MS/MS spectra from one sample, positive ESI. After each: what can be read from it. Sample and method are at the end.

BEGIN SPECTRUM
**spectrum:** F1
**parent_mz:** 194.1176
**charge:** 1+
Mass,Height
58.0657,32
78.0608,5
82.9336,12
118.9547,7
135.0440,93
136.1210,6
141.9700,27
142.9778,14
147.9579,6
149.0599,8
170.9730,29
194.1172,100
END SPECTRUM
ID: Mass differences fit C3H9N to 135.0440. Ion formula C11H16NO2+; adduct and structure open. This scan alone may not settle the call. It comes off at 307 s.

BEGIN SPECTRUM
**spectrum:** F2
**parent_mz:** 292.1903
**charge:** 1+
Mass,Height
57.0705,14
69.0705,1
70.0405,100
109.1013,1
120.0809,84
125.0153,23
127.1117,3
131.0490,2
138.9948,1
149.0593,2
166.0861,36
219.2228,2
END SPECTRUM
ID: [M+H]+ of C17H25NO3; best candidate, uncertain: Phe-C8:0, CCCCCCCC(=O)NC(Cc1ccccc1)C(=O)O. Class: Carboxylic acids and derivatives. It comes off at 308 s.
Candidates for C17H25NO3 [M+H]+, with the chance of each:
  Phe-C8:0, CCCCCCCC(=O)NC(Cc1ccccc1)C(=O)O 0.67
  something else 0.33

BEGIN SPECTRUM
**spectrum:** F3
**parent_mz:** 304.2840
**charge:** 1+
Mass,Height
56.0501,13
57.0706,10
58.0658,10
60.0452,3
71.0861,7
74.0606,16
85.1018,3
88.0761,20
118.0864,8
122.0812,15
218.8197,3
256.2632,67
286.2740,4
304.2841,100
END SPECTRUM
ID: [M+H]+ of C17H37NO3; a weak lead is N,N-bis(2-hydroxyethyl)tridecan-1-amine oxide, CCCCCCCCCCCCC[N+]([O-])(CCO)CCO or something close to it. Class: Organonitrogen compounds. It comes off at 308 s.
Candidates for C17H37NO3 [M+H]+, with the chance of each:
  N,N-bis(2-hydroxyethyl)tridecan-1-amine oxide, CCCCCCCCCCCCC[N+]([O-])(CCO)CCO 0.56
  something else 0.44

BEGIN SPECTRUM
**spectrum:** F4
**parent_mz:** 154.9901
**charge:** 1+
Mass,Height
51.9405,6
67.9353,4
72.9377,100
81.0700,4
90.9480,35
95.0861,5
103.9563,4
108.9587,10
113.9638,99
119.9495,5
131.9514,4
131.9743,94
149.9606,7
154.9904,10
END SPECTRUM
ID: Likely inorganic or metal-containing ion. It comes off at 310 s.

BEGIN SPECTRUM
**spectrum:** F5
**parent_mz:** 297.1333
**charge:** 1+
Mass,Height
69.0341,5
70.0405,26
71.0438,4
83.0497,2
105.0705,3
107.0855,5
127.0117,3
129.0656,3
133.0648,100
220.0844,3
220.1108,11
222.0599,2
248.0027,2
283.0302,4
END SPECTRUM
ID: Best ion formula, uncertain: C15H21O6+. This ion alone may not settle the call. It comes off at 311 s.

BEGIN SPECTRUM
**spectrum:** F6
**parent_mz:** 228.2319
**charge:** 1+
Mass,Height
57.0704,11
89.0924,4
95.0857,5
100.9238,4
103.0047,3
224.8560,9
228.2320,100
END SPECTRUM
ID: Best ion formula, uncertain: C14H30NO+. It comes off at 315 s.

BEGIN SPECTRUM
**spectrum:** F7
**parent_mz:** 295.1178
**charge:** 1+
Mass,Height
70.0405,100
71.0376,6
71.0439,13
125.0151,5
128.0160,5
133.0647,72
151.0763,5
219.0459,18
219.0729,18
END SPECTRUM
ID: Mass differences fit C6H10O5 to 133.0647. Ion formula C15H19O6+; adduct and structure open. This scan alone may not settle the call. It comes off at 316 s.

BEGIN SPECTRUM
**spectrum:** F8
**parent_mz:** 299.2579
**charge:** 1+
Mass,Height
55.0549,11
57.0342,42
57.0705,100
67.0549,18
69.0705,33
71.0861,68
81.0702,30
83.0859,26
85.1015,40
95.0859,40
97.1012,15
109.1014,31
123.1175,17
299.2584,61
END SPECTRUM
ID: Tentatively the lipid MG 15:0 (C18H36O4, [M+H-H2O]+). It comes off at 318 s.

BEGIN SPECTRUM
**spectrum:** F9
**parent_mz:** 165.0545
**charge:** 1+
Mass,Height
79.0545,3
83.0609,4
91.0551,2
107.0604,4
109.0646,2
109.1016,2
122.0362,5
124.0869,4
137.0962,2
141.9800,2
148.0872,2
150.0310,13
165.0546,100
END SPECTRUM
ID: Mass differences fit C2H2O3 to 91.0551, C3H2O3 to 79.0545. Ion formula C9H9O3+; adduct and structure open. This scan alone may not settle the call. It comes off at 320 s.

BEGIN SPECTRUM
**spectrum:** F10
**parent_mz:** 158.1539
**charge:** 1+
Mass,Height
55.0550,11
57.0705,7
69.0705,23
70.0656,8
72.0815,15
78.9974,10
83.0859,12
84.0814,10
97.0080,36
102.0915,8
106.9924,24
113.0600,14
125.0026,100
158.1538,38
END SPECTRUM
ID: Likely formula C9H19NO ([M+H]+, ion C9H20NO+). It comes off at 322 s.

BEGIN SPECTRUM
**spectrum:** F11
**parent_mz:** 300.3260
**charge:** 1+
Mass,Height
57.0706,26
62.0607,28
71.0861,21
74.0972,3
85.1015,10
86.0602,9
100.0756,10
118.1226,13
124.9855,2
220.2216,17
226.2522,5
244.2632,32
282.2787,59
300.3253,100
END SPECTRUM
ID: Mass differences fit C4H8 to 244.2632. Likely formula C19H41NO ([M+H]+, ion C19H42NO+). It comes off at 324 s.

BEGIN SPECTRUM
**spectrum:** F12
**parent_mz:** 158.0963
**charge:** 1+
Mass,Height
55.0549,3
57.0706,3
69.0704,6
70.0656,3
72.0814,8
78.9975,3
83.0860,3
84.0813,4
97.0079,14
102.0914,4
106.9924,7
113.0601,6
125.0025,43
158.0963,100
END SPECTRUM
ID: Best ion formula, uncertain: C11H12N+. May be an in-source fragment. It comes off at 326 s.

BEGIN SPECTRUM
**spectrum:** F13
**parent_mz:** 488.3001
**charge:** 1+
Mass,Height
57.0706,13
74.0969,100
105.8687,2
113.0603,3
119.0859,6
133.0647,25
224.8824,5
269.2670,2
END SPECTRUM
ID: Best ion formula, uncertain: C28H42NO6+. This scan alone may not settle the call. It comes off at 328 s.

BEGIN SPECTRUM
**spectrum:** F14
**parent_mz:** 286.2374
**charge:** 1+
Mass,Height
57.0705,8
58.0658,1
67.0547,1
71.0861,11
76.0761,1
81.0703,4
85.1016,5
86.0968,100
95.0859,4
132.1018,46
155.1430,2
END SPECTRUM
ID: [M+H]+ of C16H31NO3; a weak lead is 2-(decanoylamino)hexanoic acid, CCCCCCCCCC(=O)NC(CCCC)C(=O)O or something close to it. Class: Carboxylic acids and derivatives. It comes off at 332 s.
Candidates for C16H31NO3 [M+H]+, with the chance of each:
  Leu-C10:0, CCCCCCCCCC(=O)NC(CC(C)C)C(=O)O 0.30
  2-(decanoylamino)hexanoic acid, CCCCCCCCCC(=O)NC(CCCC)C(=O)O 0.04
  2-(decanoylamino)-3-methylpentanoic acid, CCCCCCCCCC(=O)NC(C(=O)O)C(C)CC (in silico) 0.03
  something else 0.63

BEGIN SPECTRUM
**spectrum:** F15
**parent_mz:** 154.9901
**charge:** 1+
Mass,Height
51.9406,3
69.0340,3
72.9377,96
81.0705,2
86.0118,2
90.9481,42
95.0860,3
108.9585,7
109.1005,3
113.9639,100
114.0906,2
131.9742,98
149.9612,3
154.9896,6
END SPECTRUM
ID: Likely inorganic or metal-containing ion. It comes off at 332 s.

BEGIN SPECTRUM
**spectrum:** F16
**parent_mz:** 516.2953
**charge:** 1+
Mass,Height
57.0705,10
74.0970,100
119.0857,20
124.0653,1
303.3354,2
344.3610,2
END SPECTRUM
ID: Small ions: 119.0857 C9H11+, 74.0970 C4H12N+. Candidate ion formulas, none certain: C29H42NO7+, score 0.68. It comes off at 333 s.

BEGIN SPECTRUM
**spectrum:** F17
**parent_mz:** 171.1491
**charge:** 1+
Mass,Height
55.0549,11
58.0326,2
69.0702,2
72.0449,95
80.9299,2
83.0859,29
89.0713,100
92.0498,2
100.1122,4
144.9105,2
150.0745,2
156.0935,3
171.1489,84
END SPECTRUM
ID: Likely formula C9H18N2O ([M+H]+, ion C9H19N2O+). It comes off at 333 s.
Candidates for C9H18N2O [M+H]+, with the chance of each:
  3-Cyclohexyl-1,1-dimethylurea, CN(C)C(=O)NC1CCCCC1 0.28
  something else 0.72

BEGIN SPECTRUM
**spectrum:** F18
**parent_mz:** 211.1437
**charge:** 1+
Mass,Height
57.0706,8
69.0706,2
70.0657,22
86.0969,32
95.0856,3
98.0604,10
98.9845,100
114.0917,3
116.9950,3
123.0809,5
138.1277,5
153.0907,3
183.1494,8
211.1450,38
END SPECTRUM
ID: Ion formula C11H19N2O2+; adduct and structure open. It comes off at 335 s.

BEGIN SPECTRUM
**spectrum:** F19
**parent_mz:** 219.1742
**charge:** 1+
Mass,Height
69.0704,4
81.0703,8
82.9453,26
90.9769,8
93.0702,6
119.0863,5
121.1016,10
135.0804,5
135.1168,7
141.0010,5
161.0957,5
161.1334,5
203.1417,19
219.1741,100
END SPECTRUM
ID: Ion formula C15H23O+; adduct and structure open. It comes off at 336 s.

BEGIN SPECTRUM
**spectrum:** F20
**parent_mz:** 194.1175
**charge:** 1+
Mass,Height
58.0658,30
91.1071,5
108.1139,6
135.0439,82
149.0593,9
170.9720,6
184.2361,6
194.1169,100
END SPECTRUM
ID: Mass differences fit C2H7N to 149.0593, C3H9N to 135.0439. [M]+ of C11H16NO2; best candidate, uncertain: (4-carboxyphenyl)methyl-trimethylazanium, C[N+](C)(C)Cc1ccc(C(=O)O)cc1. It comes off at 337 s.
Candidates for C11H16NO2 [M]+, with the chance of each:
  (4-carboxyphenyl)methyl-trimethylazanium, C[N+](C)(C)Cc1ccc(C(=O)O)cc1 0.56
  (3-carboxyphenyl)methyl-trimethylazanium, C[N+](C)(C)Cc1cccc(C(=O)O)c1 0.06
  something else 0.38

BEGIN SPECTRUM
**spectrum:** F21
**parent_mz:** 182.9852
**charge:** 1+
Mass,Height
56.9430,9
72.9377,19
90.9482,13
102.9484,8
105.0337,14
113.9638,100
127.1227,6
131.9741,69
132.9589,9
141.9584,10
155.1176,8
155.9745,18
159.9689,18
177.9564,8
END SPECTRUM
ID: Likely inorganic or metal-containing ion. It comes off at 337 s.

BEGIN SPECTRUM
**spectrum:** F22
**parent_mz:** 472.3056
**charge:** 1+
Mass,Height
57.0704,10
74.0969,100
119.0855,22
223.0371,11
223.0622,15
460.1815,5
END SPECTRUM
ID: Small ions: 119.0855 C9H11+, 74.0969 C4H12N+, 57.0704 C4H9+. It comes off at 338 s.

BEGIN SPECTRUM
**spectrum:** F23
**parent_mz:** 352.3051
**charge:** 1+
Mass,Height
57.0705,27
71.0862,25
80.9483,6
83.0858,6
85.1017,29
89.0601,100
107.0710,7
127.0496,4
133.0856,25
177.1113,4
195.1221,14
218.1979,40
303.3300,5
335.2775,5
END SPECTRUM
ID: [M+NH4]+ of C18H38O5; a weak lead is 2-[2-[2-(2-decoxyethoxy)ethoxy]ethoxy]ethanol, CCCCCCCCCCOCCOCCOCCOCCO or something close to it. Class: Organooxygen compounds. It comes off at 339 s.
Candidates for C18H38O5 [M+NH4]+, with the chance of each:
  2-[2-[2-(2-decoxyethoxy)ethoxy]ethoxy]ethanol, CCCCCCCCCCOCCOCCOCCOCCO 0.56
  2-[2-[2-[2-(8-methylnonoxy)ethoxy]ethoxy]ethoxy]ethanol, CC(C)CCCCCCCOCCOCCOCCOCCO 0.08
  something else 0.36

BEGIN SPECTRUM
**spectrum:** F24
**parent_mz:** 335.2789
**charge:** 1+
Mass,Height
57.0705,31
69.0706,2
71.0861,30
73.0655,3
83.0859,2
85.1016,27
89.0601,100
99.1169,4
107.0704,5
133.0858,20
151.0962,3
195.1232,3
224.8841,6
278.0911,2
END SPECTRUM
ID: [M+H]+ of C18H38O5; a weak lead is 2-[2-[2-(2-decoxyethoxy)ethoxy]ethoxy]ethanol, CCCCCCCCCCOCCOCCOCCOCCO or something close to it. Class: Organooxygen compounds. It comes off at 340 s.
Candidates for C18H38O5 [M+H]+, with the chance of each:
  2-[2-[2-(2-decoxyethoxy)ethoxy]ethoxy]ethanol, CCCCCCCCCCOCCOCCOCCOCCO 0.70
  something else 0.30

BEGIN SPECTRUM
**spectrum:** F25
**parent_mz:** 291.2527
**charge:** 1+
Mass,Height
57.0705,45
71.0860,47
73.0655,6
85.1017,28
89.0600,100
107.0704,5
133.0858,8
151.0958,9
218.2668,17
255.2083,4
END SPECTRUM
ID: [M+H]+ of C16H34O4; a weak lead is 2-[2-(2-decoxyethoxy)ethoxy]ethanol, CCCCCCCCCCOCCOCCOCCO or something close to it. Class: Organooxygen compounds. It comes off at 340 s.
Candidates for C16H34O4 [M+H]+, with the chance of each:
  2-[2-(2-decoxyethoxy)ethoxy]ethanol, CCCCCCCCCCOCCOCCOCCO 0.53
  2-[2-(2-decan-2-yloxyethoxy)ethoxy]ethanol, CCCCCCCCC(C)OCCOCCOCCO 0.04
  something else 0.43

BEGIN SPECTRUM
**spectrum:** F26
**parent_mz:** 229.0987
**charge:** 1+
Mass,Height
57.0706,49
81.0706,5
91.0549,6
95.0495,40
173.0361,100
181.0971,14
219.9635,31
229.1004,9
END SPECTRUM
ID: Mass differences fit C4H8 to 173.0361. Likely formula C11H17O3P ([M+H]+, ion C11H18O3P+). Class: Benzene and substituted derivatives. It comes off at 341 s.
Candidates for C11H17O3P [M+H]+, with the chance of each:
  (4-tert-butylphenoxy)-methylphosphinic acid, CC(C)(C)c1ccc(OP(C)(=O)O)cc1 0.10
  [butoxy(methyl)phosphoryl]oxybenzene, CCCCOP(C)(=O)Oc1ccccc1 0.05
  something else 0.85

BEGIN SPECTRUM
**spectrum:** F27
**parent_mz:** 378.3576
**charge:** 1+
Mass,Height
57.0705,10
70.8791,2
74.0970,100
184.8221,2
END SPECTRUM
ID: Best ion formula, uncertain: C21H48NO4+. It comes off at 343 s.

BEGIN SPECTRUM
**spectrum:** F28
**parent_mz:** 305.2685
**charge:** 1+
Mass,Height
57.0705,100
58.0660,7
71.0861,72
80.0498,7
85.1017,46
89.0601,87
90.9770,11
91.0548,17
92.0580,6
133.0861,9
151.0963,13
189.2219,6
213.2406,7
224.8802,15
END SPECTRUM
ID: [M+H]+ of C17H36O4; a weak lead is 2-[2-(2-undecoxyethoxy)ethoxy]ethanol, CCCCCCCCCCCOCCOCCOCCO or something close to it. Class: Organooxygen compounds. It comes off at 343 s.
Candidates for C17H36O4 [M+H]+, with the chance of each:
  2-[2-(2-undecoxyethoxy)ethoxy]ethanol, CCCCCCCCCCCOCCOCCOCCO 0.68
  2-[2-[2-(2-methyldecoxy)ethoxy]ethoxy]ethanol, CCCCCCCCC(C)COCCOCCOCCO 0.04
  something else 0.28

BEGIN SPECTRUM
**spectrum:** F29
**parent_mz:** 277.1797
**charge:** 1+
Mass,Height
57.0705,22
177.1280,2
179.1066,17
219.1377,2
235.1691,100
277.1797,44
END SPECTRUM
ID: Mass differences fit C2H2O to 235.1691. [M+H]+ of C17H24O3; a weak lead is (2,6-ditert-butyl-4-formylphenyl) acetate, CC(=O)Oc1c(C(C)(C)C)cc(C=O)cc1C(C)(C)C or something close to it. It comes off at 344 s.
Candidates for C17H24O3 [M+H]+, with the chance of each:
  (2,6-ditert-butyl-4-formylphenyl) acetate, CC(=O)Oc1c(C(C)(C)C)cc(C=O)cc1C(C)(C)C 0.31
  (2,4-ditert-butyl-6-formylphenyl) acetate, CC(=O)Oc1c(C=O)cc(C(C)(C)C)cc1C(C)(C)C 0.05
  (3,6-ditert-butyl-2-formylphenyl) acetate, CC(=O)Oc1c(C(C)(C)C)ccc(C(C)(C)C)c1C=O 0.03
  CC(=O)OC=C1C=C(C(C)(C)C)C(=O)C(C(C)(C)C)=C1 0.03
  something else 0.58

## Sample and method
Species: Bacillus subtilis
Acquired on: Q Exactive HF
Preparation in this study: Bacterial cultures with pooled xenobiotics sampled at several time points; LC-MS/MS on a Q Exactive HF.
This injection: method: Q Exactive HF; time: time point 2
Dataset: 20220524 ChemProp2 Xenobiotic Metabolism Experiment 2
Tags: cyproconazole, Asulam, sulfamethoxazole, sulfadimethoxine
